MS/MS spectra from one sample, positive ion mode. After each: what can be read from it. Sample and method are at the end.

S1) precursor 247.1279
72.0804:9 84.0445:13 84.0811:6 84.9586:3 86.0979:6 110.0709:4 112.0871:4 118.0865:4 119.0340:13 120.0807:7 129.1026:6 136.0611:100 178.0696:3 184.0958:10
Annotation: Tentatively aspartylleucine, CC(C)CC(NC(=O)C(N)CC(=O)O)C(=O)O or a related isomer (C10H18N2O5, [M+H]+). A better scan would help confirm this. Estimated probability 0.50. Observed at 0.5 min.
Possible structures for C10H18N2O5 [M+H]+ (probability): aspartylleucine, CC(C)CC(NC(=O)C(N)CC(=O)O)C(=O)O 0.50; Asp-Ile, CCC(C)C(NC(=O)C(N)CC(=O)O)C(=O)O 0.06; something else 0.44
Annotated peaks: 184.0958 = C9H14NO3+; 136.0611 = C4H10NO4+; 129.1026 = C6H13N2O+; 120.0807 = C8H10N+; 119.0340 = C4H7O4+; 84.0811 = C5H10N+; 84.0445 = C4H6NO+; 72.0804 = C4H10N+

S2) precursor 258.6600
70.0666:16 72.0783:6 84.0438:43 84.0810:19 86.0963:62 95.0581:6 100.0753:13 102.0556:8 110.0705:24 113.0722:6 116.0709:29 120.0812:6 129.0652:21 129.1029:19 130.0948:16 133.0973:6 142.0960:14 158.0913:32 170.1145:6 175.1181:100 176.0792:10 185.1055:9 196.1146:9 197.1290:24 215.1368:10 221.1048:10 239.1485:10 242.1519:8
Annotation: Not annotated. Observed at 0.6 min.

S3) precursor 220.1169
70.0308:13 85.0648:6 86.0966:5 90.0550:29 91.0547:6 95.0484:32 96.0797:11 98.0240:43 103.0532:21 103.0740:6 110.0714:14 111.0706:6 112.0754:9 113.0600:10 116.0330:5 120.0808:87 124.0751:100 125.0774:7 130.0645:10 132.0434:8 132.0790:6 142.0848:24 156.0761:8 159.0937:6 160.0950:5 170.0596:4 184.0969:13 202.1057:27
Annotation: Likely pantothenic acid, CC(C)(CO)C(O)C(=O)NCCC(=O)O (C9H17NO5, [M+H]+). Estimated probability 0.87. Observed at 0.6 min.
Possible structures for C9H17NO5 [M+H]+ (probability): pantothenic acid, CC(C)(CO)C(O)C(=O)NCCC(=O)O 0.87; something else 0.13
Annotated peaks: 202.1057 = C9H16NO4+; 184.0969 = C9H14NO3+; 160.0950 = C7H14NO3+ from *CNC(=O)C(O)C(C)(C)CO; 142.0848 = C7H12NO2+; 132.0434 = C8H6NO+; 130.0645 = C9H8N+; 124.0751 = C7H10NO+; 120.0808 = C8H10N+; 116.0330 = C4H6NO3+ from *C(=O)NCCC(=O)O; 113.0600 = C6H9O2+; 112.0754 = C6H10NO+; 103.0740 = C5H11O2+ from *C(O)C(C)(C)CO; 103.0532 = C8H7+; 98.0240 = C4H4NO2+; 96.0797 = C6H10N+; 95.0484 = C6H7O+; 91.0547 = C7H7+; 90.0550 = C3H8NO2+; 86.0966 = C5H12N+; 85.0648 = C5H9O+

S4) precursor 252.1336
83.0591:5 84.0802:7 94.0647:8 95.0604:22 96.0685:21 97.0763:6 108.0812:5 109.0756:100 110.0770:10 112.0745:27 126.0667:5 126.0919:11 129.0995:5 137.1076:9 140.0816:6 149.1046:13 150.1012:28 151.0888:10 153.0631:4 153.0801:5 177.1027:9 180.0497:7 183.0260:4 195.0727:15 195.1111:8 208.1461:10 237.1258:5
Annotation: By mass alone: 137.1076 C8H13N2+, 126.0919 C7H12NO+, 109.0756 C6H9N2+, 108.0812 C7H10N+, 97.0763 C5H9N2+, 95.0604 C5H7N2+, 94.0647 C6H8N+, 84.0802 C5H10N+. Candidate ion formulas, none certain: C12H18N3O3+ (score 0.40, explains 78%). Observed at 0.6 min.

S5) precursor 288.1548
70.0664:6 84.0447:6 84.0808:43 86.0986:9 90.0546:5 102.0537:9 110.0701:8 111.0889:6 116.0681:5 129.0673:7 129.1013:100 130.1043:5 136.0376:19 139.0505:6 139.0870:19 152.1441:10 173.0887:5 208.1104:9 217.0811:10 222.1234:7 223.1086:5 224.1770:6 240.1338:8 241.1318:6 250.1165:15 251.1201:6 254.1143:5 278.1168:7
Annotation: Ion formula probably C12H22N3O5+. Estimated probability 0.69. Observed at 0.7 min.
Annotated peaks: 254.1143 = C11H16N3O4+; 240.1338 = C11H18N3O3+; 223.1086 = C11H15N2O3+; 222.1234 = C11H16N3O2+; 217.0811 = C8H13N2O5+; 139.0870 = C7H11N2O+; 139.0505 = C6H7N2O2+; 136.0376 = C7H6NO2+; 129.1013 = C6H13N2O+; 110.0701 = C5H8N3+; 102.0537 = C4H8NO2+; 90.0546 = C3H8NO2+; 84.0808 = C5H10N+; 84.0447 = C4H6NO+

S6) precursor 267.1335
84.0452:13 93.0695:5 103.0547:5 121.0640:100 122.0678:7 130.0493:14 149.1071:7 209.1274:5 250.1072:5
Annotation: Likely gamma-glutamyltyramine, NC(CCC(=O)NCCc1ccc(O)cc1)C(=O)O (C13H18N2O4, [M+H]+). Class: Carboxylic acids and derivatives. Estimated probability 0.71. Observed at 0.7 min.
Possible structures for C13H18N2O4 [M+H]+ (probability): gamma-glutamyltyramine, NC(CCC(=O)NCCc1ccc(O)cc1)C(=O)O 0.71; something else 0.29
Annotated peaks: 250.1072 = C13H16NO4+; 209.1274 = C11H17N2O2+; 149.1071 = C9H13N2+; 130.0493 = C5H8NO3+ from *C(=O)CCC(N)C(=O)O; 121.0640 = C8H9O+ from *CCc1ccc(O)cc1; 103.0547 = C8H7+; 93.0695 = C7H9+; 84.0452 = C4H6NO+

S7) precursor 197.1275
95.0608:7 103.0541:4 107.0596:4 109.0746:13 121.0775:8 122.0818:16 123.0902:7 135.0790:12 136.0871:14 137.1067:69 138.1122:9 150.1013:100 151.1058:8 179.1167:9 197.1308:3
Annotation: Ion formula probably C10H17N2O2+. A better scan would help confirm this. Observed at 0.8 min.

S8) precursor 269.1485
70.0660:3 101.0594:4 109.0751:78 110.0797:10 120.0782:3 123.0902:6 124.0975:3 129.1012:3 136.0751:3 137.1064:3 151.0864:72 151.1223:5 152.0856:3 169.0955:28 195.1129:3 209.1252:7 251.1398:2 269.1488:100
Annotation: C13H21N2O4+; most likely C13H20N2O4 as [M+H]+. No structure assigned. A better scan would help confirm this. Estimated probability 0.85. Observed at 0.8 min.
Annotated peaks: 269.1488 = precursor; 195.1129 = C10H15N2O2+; 169.0955 = C8H13N2O2+; 151.1223 = C9H15N2+; 151.0864 = C8H11N2O+; 137.1064 = C8H13N2+; 136.0751 = C8H10NO+; 129.1012 = C6H13N2O+; 123.0902 = C7H11N2+; 109.0751 = C6H9N2+; 101.0594 = C5H9O2+; 70.0660 = C4H8N+

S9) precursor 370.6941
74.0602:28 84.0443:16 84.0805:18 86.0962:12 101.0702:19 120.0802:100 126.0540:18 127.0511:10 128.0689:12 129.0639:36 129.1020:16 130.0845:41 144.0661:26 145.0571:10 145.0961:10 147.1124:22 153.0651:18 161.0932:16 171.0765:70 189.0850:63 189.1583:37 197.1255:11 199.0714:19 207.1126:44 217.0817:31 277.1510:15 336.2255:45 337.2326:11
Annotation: By mass alone: 120.0802 C8H10N+, 101.0702 C4H9N2O+, 86.0962 C5H12N+, 84.0805 C5H10N+, 84.0443 C4H6NO+, 74.0602 C3H8NO+. Observed at 0.8 min.

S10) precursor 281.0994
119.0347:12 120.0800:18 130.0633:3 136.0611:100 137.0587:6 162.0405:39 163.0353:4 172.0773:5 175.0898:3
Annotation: Tentatively 3-hydroxy-2-(7H-purin-6-ylcarbamoylamino)butanoic acid, CC(O)C(NC(=O)Nc1ncnc2nc[nH]c12)C(=O)O (C10H12N6O4, [M+H]+). Estimated probability 0.63. Observed at 1.0 min.
Possible structures for C10H12N6O4 [M+H]+ (probability): 3-hydroxy-2-(7H-purin-6-ylcarbamoylamino)butanoic acid, CC(O)C(NC(=O)Nc1ncnc2nc[nH]c12)C(=O)O 0.63; something else 0.37
Annotated peaks: 162.0405 = C6H4N5O+

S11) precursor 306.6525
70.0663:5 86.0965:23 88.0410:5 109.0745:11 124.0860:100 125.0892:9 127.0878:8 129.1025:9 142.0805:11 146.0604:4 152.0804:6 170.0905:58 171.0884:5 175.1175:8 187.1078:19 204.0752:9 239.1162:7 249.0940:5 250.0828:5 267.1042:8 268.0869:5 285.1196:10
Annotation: By mass alone: 86.0965 C5H12N+. Observed at 1.0 min.

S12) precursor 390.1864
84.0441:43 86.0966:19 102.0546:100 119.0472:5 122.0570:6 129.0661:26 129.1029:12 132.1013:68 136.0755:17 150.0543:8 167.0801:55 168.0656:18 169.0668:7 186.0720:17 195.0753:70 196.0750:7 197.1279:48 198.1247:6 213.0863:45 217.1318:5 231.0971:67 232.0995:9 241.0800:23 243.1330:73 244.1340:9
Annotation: Tentatively Glu-Glu-Ile, CCC(C)C(NC(=O)C(CCC(=O)O)NC(=O)C(N)CCC(=O)O)C(=O)O or a related isomer (C16H27N3O8, [M+H]+). Estimated probability 0.52. Observed at 1.2 min.
Possible structures for C16H27N3O8 [M+H]+ (probability): Glu-Glu-Leu, CC(C)CC(NC(=O)C(CCC(=O)O)NC(=O)C(N)CCC(=O)O)C(=O)O 0.30; Glu-Glu-Ile, CCC(C)C(NC(=O)C(CCC(=O)O)NC(=O)C(N)CCC(=O)O)C(=O)O 0.08; something else 0.62
Annotated peaks: 243.1330 = C11H19N2O4+; 241.0800 = C10H13N2O5+; 231.0971 = C9H15N2O5+; 217.1318 = C13H17N2O+; 213.0863 = C9H13N2O4+; 197.1279 = C10H17N2O2+; 196.0750 = C13H10NO+; 195.0753 = C9H11N2O3+; 186.0720 = C3H12N3O6+; 168.0656 = C8H10NO3+; 167.0801 = C8H11N2O2+; 150.0543 = C8H8NO2+; 136.0755 = C8H10NO+; 132.1013 = C6H14NO2+; 129.1029 = C6H13N2O+; 129.0661 = C5H9N2O2+; 102.0546 = C4H8NO2+; 86.0966 = C5H12N+; 84.0441 = C4H6NO+

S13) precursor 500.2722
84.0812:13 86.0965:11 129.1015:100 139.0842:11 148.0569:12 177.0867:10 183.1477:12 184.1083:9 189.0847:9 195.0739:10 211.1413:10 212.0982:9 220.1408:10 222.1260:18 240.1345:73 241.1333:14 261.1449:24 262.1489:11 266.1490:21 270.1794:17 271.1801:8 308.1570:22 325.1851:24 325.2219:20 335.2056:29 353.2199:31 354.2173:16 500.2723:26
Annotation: C22H38N5O8+; most likely C22H37N5O8 as [M+H]+. No structure assigned. Class: Polypeptides. Estimated probability 0.80. Observed at 1.4 min.
Annotated peaks: 500.2723 = precursor; 354.2173 = C21H28N3O2+; 270.1794 = C13H24N3O3+; 266.1490 = C13H20N3O3+; 261.1449 = C11H21N2O5+; 241.1333 = C15H17N2O+; 222.1260 = C16H16N+; 184.1083 = C8H14N3O2+; 183.1477 = C10H19N2O+; 177.0867 = C6H13N2O4+; 129.1015 = C6H13N2O+; 86.0965 = C5H12N+; 84.0812 = C5H10N+

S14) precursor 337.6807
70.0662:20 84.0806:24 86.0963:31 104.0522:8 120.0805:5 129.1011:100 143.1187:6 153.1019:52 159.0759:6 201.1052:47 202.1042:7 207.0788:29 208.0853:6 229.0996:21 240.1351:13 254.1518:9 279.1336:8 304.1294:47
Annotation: By mass alone: 120.0805 C8H10N+, 86.0963 C5H12N+, 84.0806 C5H10N+. Observed at 1.4 min.

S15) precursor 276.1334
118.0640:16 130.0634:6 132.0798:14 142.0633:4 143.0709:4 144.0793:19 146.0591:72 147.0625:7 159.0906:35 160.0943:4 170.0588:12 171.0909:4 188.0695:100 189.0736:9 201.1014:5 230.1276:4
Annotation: Likely Alanyl-tryptophan, CC(N)C(=O)NC(Cc1c[nH]c2ccccc12)C(=O)O or a close isomer (C14H17N3O3, [M+H]+). Class: Carboxylic acids and derivatives. Estimated probability 0.71. Observed at 2.0 min.
Possible structures for C14H17N3O3 [M+H]+ (probability): Alanyl-tryptophan, CC(N)C(=O)NC(Cc1c[nH]c2ccccc12)C(=O)O 0.71; something else 0.29
Annotated peaks: 230.1276 = C13H16N3O+; 201.1014 = C12H13N2O+; 188.0695 = C11H10NO2+; 171.0909 = C11H11N2+; 170.0588 = C11H8NO+; 159.0906 = C10H11N2+; 146.0591 = C9H8NO+; 144.0793 = C10H10N+; 142.0633 = C10H8N+; 132.0798 = C9H10N+; 130.0634 = C9H8N+; 118.0640 = C8H8N+

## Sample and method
Source given for the study: food metagenome
Instrument: maXis
Preparation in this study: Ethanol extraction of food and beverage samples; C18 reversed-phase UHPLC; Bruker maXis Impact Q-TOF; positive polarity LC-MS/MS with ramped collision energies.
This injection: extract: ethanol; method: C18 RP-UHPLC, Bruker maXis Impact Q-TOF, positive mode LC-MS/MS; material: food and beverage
Dataset: Global Foodomics dataset 3500
